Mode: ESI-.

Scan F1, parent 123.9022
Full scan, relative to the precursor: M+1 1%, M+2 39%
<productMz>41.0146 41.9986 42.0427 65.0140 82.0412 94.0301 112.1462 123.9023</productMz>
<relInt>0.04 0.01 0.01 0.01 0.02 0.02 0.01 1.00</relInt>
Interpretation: No annotation. tR 17.9 min. CE 77.

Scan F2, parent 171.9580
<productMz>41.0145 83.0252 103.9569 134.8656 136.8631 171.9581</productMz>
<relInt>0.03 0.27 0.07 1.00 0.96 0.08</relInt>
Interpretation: Likely inorganic or metal-containing ion. The spectrum may be mixed. tR 17.9 min. CE 77.

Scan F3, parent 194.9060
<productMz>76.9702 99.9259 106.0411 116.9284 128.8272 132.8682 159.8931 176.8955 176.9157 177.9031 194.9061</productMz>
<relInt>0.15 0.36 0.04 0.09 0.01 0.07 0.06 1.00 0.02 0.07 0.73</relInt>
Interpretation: Likely inorganic or metal-containing ion. tR 17.9 min. CE 77.

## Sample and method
MS platform: Thermo Orbitrap Exploris 240
Run type: blank
Run details: material: Bacterial cells
Data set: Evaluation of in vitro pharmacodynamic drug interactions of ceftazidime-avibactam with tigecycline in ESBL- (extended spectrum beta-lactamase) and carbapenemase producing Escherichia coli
